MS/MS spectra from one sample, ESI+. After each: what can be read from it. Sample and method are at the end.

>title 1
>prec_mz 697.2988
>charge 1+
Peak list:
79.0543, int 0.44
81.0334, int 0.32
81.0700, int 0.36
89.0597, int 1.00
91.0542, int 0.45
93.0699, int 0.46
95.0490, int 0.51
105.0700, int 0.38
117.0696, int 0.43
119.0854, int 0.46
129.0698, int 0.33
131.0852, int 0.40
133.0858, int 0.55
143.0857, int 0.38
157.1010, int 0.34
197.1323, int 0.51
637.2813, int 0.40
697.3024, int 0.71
Fragments with one fitting formula: 157.1010 C12H13+, 143.0857 C11H11+, 131.0852 C10H11+, 129.0698 C10H9+, 119.0854 C9H11+, 117.0696 C9H9+, 105.0700 C8H9+, 95.0490 C6H7O+, 93.0699 C7H9+, 91.0542 C7H7+, 89.0597 C4H9O2+, 81.0700 C6H9+, 81.0334 C5H5O+, 79.0543 C6H7+. Possible markers: 91.0542 (benzyl or tropylium), 89.0597 (polyethylene glycol unit). Tentative formulas, best first: C41H45O10+, score 0.49. Retention time: 5.3 min.

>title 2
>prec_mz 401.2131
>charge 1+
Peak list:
56.9652, int 0.06
81.0700, int 0.08 C6H9+
91.0542, int 0.05 C7H7+
93.0697, int 0.08 C7H9+
95.0491, int 0.11 C6H7O+
95.0855, int 0.07 C7H11+
117.0698, int 0.05 C9H9+
119.0853, int 0.07 C9H11+
121.1012, int 0.06
133.1010, int 0.07
145.1012, int 0.10 C11H13+
147.1166, int 0.06 C11H15+
159.1170, int 0.06 C12H15+
161.1323, int 0.06 C12H17+
203.1431, int 0.09 C14H19O+
231.0838, int 0.07 C8H16NaO6+
275.1097, int 0.14 C10H20NaO7+
401.2150, int 1.00 C18H34NaO8+ precursor
Ion C18H34NaO8+, likely [M+Na]+ of C18H34O8; structure open. (p = 0.85). Retention time: 5.2 min.
Chance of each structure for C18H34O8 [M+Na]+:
35% CCCCCCCC(=O)OCCOCCOCCOCCOCC(=O)O
5% CCCCC(CC)C(=O)OCCOCCOCCOCCOCC(=O)O
60% not listed

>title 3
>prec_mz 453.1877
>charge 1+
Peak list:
67.0545, int 0.13 C5H7+
81.0699, int 0.23 C6H9+
89.0597, int 0.34
93.0698, int 0.17 C7H9+
95.0854, int 0.22 C7H11+
107.0853, int 0.18 C8H11+
109.1011, int 0.13 C8H13+
135.1166, int 0.17 C10H15+
147.1163, int 0.15 C11H15+
171.1377, int 0.75 C10H19O2+
273.1817, int 0.17 C16H26NaO2+
333.1655, int 0.22 C17H26NaO5+
333.2032, int 0.59
393.2269, int 0.79
406.1555, int 0.44
407.1512, int 0.20
430.1339, int 0.19
453.1889, int 1.00 C24H30NaO7+ precursor
Ion C24H30NaO7+, likely [M+Na]+ of C24H30O7; structure open. This ion alone may not settle the call. (p = 0.88). Retention time: 5.2 min.

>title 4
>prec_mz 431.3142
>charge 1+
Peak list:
81.0699, int 0.14 C6H9+
89.0597, int 0.45
95.0856, int 0.15 C7H11+
107.0854, int 0.14 C8H11+
109.1009, int 0.12 C8H13+
119.0855, int 0.43 C9H11+
126.0550, int 0.20
133.0647, int 0.23 C9H9O+
133.0858, int 0.28
135.0805, int 0.12 C9H11O+
138.0549, int 1.00
144.0652, int 0.16
168.0658, int 0.18
186.0761, int 0.23
385.1383, int 0.20
395.2943, int 0.32 C27H39O2+ (2 H2O lost)
403.1456, int 0.31
413.3049, int 0.37 C27H41O3+ (H2O lost)
Ion formula probably C27H43O4+. (p = 0.70). Retention time: 5.2 min.

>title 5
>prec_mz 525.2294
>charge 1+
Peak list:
81.0699, int 0.11 C6H9+
89.0598, int 0.15 C4H9O2+
95.0855, int 0.11 C7H11+
105.0698, int 0.18 C8H9+
117.0700, int 0.11 C9H9+
119.0854, int 0.18 C9H11+
133.1011, int 0.14
143.0853, int 0.15 C11H11+
145.1012, int 0.14 C11H13+
161.1326, int 0.15 C12H17+
185.1324, int 0.19 C14H17+
203.1428, int 0.40 C14H19O+
263.1638, int 0.24 C16H23O3+
285.1452, int 0.12 C16H22NaO3+
345.1676, int 0.37 C18H26NaO5+
405.1875, int 0.52 C20H30NaO7+
465.2084, int 0.62 C22H34NaO9+ (C2H4O2 lost)
525.2287, int 1.00 C24H38NaO11+ precursor
Ion C24H38NaO11+, likely [M+Na]+ of C24H38O11; structure open. (p = 0.76). Retention time: 5.2 min.

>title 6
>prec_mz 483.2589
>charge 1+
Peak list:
67.0546, int 0.11 C5H7+
81.0700, int 0.22 C6H9+
93.0698, int 0.15 C7H9+
95.0854, int 0.52 C7H11+
105.0698, int 0.11 C8H9+
107.0854, int 0.14 C8H11+
109.1012, int 0.12 C8H13+
113.0959, int 0.18 C7H13O+
119.0856, int 0.14 C9H11+
121.1012, int 0.13
133.1010, int 0.13
147.1166, int 0.13 C11H15+
149.1324, int 0.12 C11H17+
162.1125, int 0.23
303.1918, int 0.15 C17H28NaO3+
363.2142, int 0.31 C19H32NaO5+
423.2379, int 0.47 C23H35O7+ (H5NaO2 lost)
483.2555, int 1.00 C23H40NaO9+ precursor
Ion formula probably C23H40NaO9+. (p = 0.59). Retention time: 5.3 min.

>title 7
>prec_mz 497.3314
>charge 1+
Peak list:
57.0703, int 0.05 C4H9+
73.0650, int 0.11 C4H9O+
81.0700, int 0.04 C6H9+
89.0597, int 0.15 C4H9O2+
95.0853, int 0.04
133.0860, int 0.08
171.1379, int 1.00 C10H19O2+
172.1411, int 0.04
241.1793, int 0.03
321.2392, int 0.11
Ion C24H49O10+, likely [M+H]+ of C24H48O10; structure open. Likely class: Fatty Acyls. (p = 0.85). Retention time: 5.2 min.
Chance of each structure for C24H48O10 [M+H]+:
34% CCCCCCCC(=O)OCCOCCOCCOCCOCCOCCOCCOCCO
5% CCCCC(CC)C(=O)OCCOCCOCCOCCOCCOCCOCCOCCO
61% not listed

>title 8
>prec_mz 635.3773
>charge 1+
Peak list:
73.0287, int 0.08 C3H5O2+
81.0701, int 0.12 C6H9+
87.0441, int 0.20 C4H7O2+
89.0597, int 0.58 C4H9O2+
95.0854, int 0.11 C7H11+
105.0698, int 0.08 C8H9+
119.0852, int 0.08 C9H11+
126.0549, int 0.10
133.0858, int 0.31
138.0549, int 0.21
145.1016, int 0.09 C11H13+
199.0213, int 0.09 C6H8NaO6+
204.0872, int 0.16
217.0317, int 0.13 C6H10NaO7+
259.1686, int 0.10 C17H23O2+
459.3444, int 1.00 C27H48NaO4+
460.3505, int 0.09
563.3756, int 0.11
Ion C33H56NaO10+, likely [M+Na]+ of C33H56O10; structure open. Likely class: Steroids and steroid derivatives. (p = 0.86). Retention time: 5.1 min.

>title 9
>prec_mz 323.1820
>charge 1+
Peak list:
57.0702, int 0.03 C4H9+
67.0545, int 0.04 C5H7+
81.0700, int 0.07 C6H9+
85.0648, int 0.03 C5H9O+
93.0698, int 0.03 C7H9+
95.0857, int 0.04 C7H11+
107.0854, int 0.04 C8H11+
116.9856, int 0.03
121.1011, int 0.03
123.1166, int 0.05 C9H15+
125.0959, int 0.05 C8H13O+
163.1480, int 0.11 C12H19+
181.1586, int 0.09 C12H21O+
203.1415, int 0.04 C12H20NaO+
262.1494, int 0.03
263.1613, int 0.62 C14H24NaO3+ (C2H4O2 lost)
264.1651, int 0.03
323.1827, int 1.00 C16H28NaO5+ precursor
Ion C16H28NaO5+, likely [M+Na]+ of C16H28O5; structure open. (p = 0.76). Retention time: 5.3 min.

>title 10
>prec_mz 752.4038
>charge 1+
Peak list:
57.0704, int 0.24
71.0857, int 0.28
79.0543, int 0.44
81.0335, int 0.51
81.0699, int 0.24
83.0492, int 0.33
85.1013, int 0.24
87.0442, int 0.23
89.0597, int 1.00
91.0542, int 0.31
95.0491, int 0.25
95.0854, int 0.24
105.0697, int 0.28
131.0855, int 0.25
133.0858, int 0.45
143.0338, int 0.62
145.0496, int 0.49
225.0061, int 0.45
Fragments with one fitting formula: 131.0855 C10H11+, 105.0697 C8H9+, 95.0854 C7H11+, 95.0491 C6H7O+, 91.0542 C7H7+, 89.0597 C4H9O2+, 87.0442 C4H7O2+, 85.1013 C6H13+, 83.0492 C5H7O+, 81.0699 C6H9+, 81.0335 C5H5O+, 79.0543 C6H7+, 71.0857 C5H11+, 57.0704 C4H9+. Possible markers: 91.0542 (benzyl or tropylium), 89.0597 (polyethylene glycol unit). Retention time: 5.3 min.

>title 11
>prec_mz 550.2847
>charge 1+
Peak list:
67.0545, int 0.08 C5H7+
69.0701, int 0.03
79.0543, int 0.07 C6H7+
81.0699, int 0.05 C6H9+
91.0541, int 0.07 C7H7+
93.0698, int 0.06 C7H9+
95.0854, int 0.06 C7H11+
105.0698, int 0.06 C8H9+
107.0854, int 0.05 C8H11+
117.0697, int 0.20 C9H9+
119.0854, int 0.06 C9H11+
131.0854, int 0.29 C10H11+
145.1010, int 0.23 C11H13+
173.1323, int 1.00 C13H17+
174.1357, int 0.06
233.1534, int 0.09 C15H21O2+
Ion C25H44NO12+, likely [M+NH4]+ of C25H40O12; structure open. (p = 0.79). Retention time: 5.3 min.

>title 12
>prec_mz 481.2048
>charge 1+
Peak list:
81.0699, int 0.23 C6H9+
90.0549, int 0.21
90.9766, int 0.21
93.0698, int 0.23 C7H9+
95.0854, int 0.24 C7H11+
117.0696, int 0.21 C9H9+
119.0854, int 0.23 C9H11+
131.0856, int 0.21 C10H11+
133.1010, int 0.17
159.1167, int 0.43 C12H15+
177.1269, int 0.28 C12H17O+
219.1379, int 0.17 C14H19O2+
241.1198, int 0.24 C14H18NaO2+
301.1403, int 0.28 C16H22NaO4+
361.1614, int 0.31 C18H26NaO6+
421.1740, int 0.52
435.2484, int 0.52
481.2045, int 1.00 C22H34NaO10+ precursor
Ion C22H34NaO10+, likely [M+Na]+ of C22H34O10; structure open. This scan alone may not settle the call. (p = 0.80). Retention time: 5.3 min.

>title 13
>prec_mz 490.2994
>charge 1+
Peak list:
67.0545, int 0.41 C5H7+
81.0699, int 0.75 C6H9+
85.0285, int 0.49 C4H5O2+
89.0597, int 1.00 C4H9O2+
95.0856, int 0.89 C7H11+
107.0853, int 0.48 C8H11+
109.1012, int 0.55 C8H13+
119.0853, int 0.40 C9H11+
121.1008, int 0.47
131.0853, int 0.47 C10H11+
135.1163, int 0.40 C10H15+
143.0339, int 0.45 C6H7O4+
145.0493, int 0.44 C6H9O4+
145.1010, int 0.42 C11H13+
147.1169, int 0.78 C11H15+
173.1319, int 0.46 C13H17+
403.1456, int 0.51
490.2973, int 0.40 C24H44NO9+ precursor
Ion formula probably C24H44NO9+. (p = 0.63). Retention time: 5.1 min.

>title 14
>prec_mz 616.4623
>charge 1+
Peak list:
57.0339, int 0.09 C3H5O+
59.0495, int 1.00 C3H7O+
115.0752, int 0.06 C6H11O2+
117.0909, int 0.39 C6H13O2+
175.1328, int 0.15 C9H19O3+
233.1745, int 0.04 C12H25O4+
Likely PPG (10), CC(O)COC(C)COC(C)COC(C)COC(C)COC(C)COC(C)COC(C)COC(C)COC(C)CO (C30H62O11, [M+NH4]+). (p = 0.81). Retention time: 5.2 min.
Chance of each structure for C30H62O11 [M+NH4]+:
81% PPG (10), CC(O)COC(C)COC(C)COC(C)COC(C)COC(C)COC(C)COC(C)COC(C)COC(C)CO
6% CC(O)COC(C)COC(C)COC(C)COC(C)COCC(C)OCC(C)OCC(C)OCC(C)OCC(C)O
13% not listed

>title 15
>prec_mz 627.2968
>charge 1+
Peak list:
79.0543, int 0.47 C6H7+
81.0700, int 0.42 C6H9+
83.0492, int 0.35 C5H7O+
89.0597, int 1.00 C4H9O2+
93.0699, int 0.65 C7H9+
95.0856, int 0.41 C7H11+
105.0697, int 0.32 C8H9+
107.0854, int 0.44 C8H11+
119.0854, int 0.37 C9H11+
131.0854, int 0.39 C10H11+
133.0859, int 0.41
133.1010, int 0.33
145.1010, int 0.41 C11H13+
387.2134, int 0.38 C21H32NaO5+
447.2347, int 0.36 C23H36NaO7+
507.2574, int 0.38
567.2784, int 0.50 C27H44NaO11+ (C2H4O2 lost)
627.2986, int 0.88 C29H48NaO13+ precursor
Ion C29H48NaO13+, likely [M+Na]+ of C29H48O13; structure open. This ion alone may not settle the call. (p = 0.71). Retention time: 5.3 min.

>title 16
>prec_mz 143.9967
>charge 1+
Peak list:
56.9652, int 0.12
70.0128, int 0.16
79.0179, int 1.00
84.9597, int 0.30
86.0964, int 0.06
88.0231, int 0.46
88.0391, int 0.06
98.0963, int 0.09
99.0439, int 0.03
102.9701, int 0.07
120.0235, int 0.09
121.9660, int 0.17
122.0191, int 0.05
Fragments with one fitting formula: 79.0179 C5H3O+. Retention time: 5.3 min.

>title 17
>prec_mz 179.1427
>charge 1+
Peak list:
55.0547, int 0.15 C4H7+
56.9652, int 0.87
57.0339, int 0.15 C3H5O+
71.0494, int 0.11 C4H7O+
81.0699, int 0.18 C6H9+ (C6H10O lost)
93.0698, int 0.43 C7H9+ (C5H10O lost)
95.0855, int 0.42 C7H11+ (C5H8O lost)
97.9913, int 0.35
107.0855, int 0.15 C8H11+ (C4H8O lost)
109.1011, int 0.21 C8H13+ (C4H6O lost)
116.0018, int 0.31
121.1012, int 0.16
123.0802, int 0.24 C8H11O+ (C4H8 lost)
137.0962, int 0.17 C9H13O+ (C3H6 lost)
137.1323, int 0.21 C10H17+ (C2H2O lost)
162.0913, int 0.13
174.9848, int 0.65
179.1429, int 1.00 C12H19O+ precursor
Ion formula C12H19O+; adduct and structure open. (p = 1.00). Retention time: 5.2 min.

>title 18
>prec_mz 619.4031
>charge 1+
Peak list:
73.0286, int 0.07 C3H5O2+
81.0700, int 0.10 C6H9+
87.0440, int 0.11 C4H7O2+
89.0597, int 0.38 C4H9O2+
93.0700, int 0.07 C7H9+
95.0854, int 0.09 C7H11+
105.0699, int 0.08 C8H9+
119.0854, int 0.06 C9H11+
121.1012, int 0.06
131.0856, int 0.09 C10H11+
133.0861, int 0.16
145.1013, int 0.09 C11H13+
171.1169, int 0.07 C13H15+
177.1124, int 0.06 C8H17O4+
183.1168, int 0.07 C14H15+
185.1326, int 0.08 C14H17+
199.1695, int 0.06 C12H23O2+
619.4032, int 1.00 C30H60NaO11+ precursor
Ion formula probably C30H60NaO11+. This ion alone may not settle the call. (p = 0.71). Retention time: 5.3 min.

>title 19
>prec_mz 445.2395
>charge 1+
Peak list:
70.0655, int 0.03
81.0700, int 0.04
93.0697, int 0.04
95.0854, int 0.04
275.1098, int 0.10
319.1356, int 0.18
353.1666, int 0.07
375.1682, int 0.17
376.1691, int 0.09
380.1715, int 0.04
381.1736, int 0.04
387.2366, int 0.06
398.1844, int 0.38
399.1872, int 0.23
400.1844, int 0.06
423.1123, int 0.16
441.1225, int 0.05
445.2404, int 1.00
Ion C20H38NaO9+, likely [M+Na]+ of C20H38O9; structure open. Retention time: 5.2 min.

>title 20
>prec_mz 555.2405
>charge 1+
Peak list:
67.0545, int 0.15 C5H7+
79.0543, int 0.14 C6H7+
81.0700, int 0.14 C6H9+
91.0541, int 0.15 C7H7+
93.0698, int 0.15 C7H9+
95.0854, int 0.14 C7H11+
105.0698, int 0.13 C8H9+
107.0854, int 0.12 C8H11+
117.0698, int 0.35 C9H9+
119.0854, int 0.16 C9H11+
131.0854, int 0.51 C10H11+
145.1011, int 0.39 C11H13+
173.1324, int 1.00 C13H17+
174.1359, int 0.08
375.1755, int 0.11
435.1957, int 0.16
495.2171, int 0.29
555.2377, int 0.42 C25H40NaO12+ precursor
Ion formula probably C25H40NaO12+. This ion alone may not settle the call. (p = 0.73). Retention time: 5.3 min.

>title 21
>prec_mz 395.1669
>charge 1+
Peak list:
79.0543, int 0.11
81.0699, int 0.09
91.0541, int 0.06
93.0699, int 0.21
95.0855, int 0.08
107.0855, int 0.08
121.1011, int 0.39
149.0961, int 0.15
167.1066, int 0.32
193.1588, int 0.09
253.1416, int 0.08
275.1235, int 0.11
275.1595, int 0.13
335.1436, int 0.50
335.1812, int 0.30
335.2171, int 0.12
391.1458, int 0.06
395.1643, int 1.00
Fragments with one fitting formula: 149.0961 C10H13O+, 107.0855 C8H11+, 95.0855 C7H11+, 93.0699 C7H9+, 91.0541 C7H7+, 81.0699 C6H9+, 79.0543 C6H7+. Tentative formulas, best first: C15H27N2O10+, score 0.10. Retention time: 5.3 min.

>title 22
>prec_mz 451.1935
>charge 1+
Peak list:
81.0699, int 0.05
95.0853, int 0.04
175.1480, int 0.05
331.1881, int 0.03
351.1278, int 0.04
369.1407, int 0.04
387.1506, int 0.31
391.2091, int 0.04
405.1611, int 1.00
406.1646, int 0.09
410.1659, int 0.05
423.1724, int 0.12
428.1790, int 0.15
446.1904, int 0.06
Ion formula probably C21H32NaO9+. This ion alone may not settle the call. Some main peaks are unassigned, so the spectrum may be mixed. Retention time: 5.3 min.

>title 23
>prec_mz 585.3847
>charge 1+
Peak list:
57.0704, int 0.05 C4H9+
73.0287, int 0.06 C3H5O2+
81.0700, int 0.09 C6H9+
87.0441, int 0.12 C4H7O2+
89.0234, int 0.08 C3H5O3+
89.0597, int 0.55 C4H9O2+
91.0541, int 0.03
93.0698, int 0.03
95.0851, int 0.13 C7H11+
107.0856, int 0.03
133.0859, int 0.27
157.1224, int 0.06 C9H17O2+
162.1127, int 0.07
171.1379, int 1.00 C10H19O2+
177.1126, int 0.06 C8H17O4+
241.1794, int 0.28 C14H25O3+
242.1831, int 0.06
447.3471, int 0.06
Ion C28H57O12+, likely [M+H]+ of C28H56O12; structure open. This scan alone may not settle the call. (p = 0.90). Retention time: 5.2 min.
Chance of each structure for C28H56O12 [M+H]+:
49% CCCCCCCC(=O)OCCOCCOCCOCCOCCOCCOCCOCCOCCOCCO
10% CCCCC(CC)C(=O)OCCOCCOCCOCCOCCOCCOCCOCCOCCOCCO
41% not listed

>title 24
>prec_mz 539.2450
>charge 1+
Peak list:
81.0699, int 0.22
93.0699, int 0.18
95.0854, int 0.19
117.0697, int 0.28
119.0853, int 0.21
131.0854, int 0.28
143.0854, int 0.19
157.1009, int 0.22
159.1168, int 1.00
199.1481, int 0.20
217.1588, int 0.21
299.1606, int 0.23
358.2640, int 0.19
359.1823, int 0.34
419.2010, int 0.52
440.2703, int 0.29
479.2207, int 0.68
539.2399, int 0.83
Precursor loses C6H12O6 to 359.1823. Fragments with one fitting formula: 159.1168 C12H15+, 157.1009 C12H13+, 143.0854 C11H11+, 131.0854 C10H11+, 119.0853 C9H11+, 117.0697 C9H9+, 95.0854 C7H11+, 93.0699 C7H9+, 81.0699 C6H9+. Retention time: 5.2 min.

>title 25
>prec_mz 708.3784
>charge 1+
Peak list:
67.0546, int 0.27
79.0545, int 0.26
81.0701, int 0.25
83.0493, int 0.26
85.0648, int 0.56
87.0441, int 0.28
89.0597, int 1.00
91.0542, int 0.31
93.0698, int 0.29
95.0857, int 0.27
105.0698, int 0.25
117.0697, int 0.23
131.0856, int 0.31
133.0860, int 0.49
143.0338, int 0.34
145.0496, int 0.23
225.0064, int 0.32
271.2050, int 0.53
Tentative formulas, best first: C33H58NO15+, score 0.74. The first would be C33H54O15 as [M+NH4]+. If C33H58NO15+: assigned ions: 271.2050 C19H27O+, 145.0496 C6H9O4+, 143.0338 C6H7O4+, 131.0856 C10H11+, 117.0697 C9H9+, 105.0698 C8H9+, 95.0857 C7H11+, 93.0698 C7H9+, 91.0542 C7H7+, 89.0597 C4H9O2+, 87.0441 C4H7O2+, 85.0648 C5H9O+, 83.0493 C5H7O+, 81.0701 C6H9+, 79.0545 C6H7+, 67.0546 C5H7+. Retention time: 5.4 min.

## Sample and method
Sample origin: Homo sapiens
MS platform: Q Exactive
Study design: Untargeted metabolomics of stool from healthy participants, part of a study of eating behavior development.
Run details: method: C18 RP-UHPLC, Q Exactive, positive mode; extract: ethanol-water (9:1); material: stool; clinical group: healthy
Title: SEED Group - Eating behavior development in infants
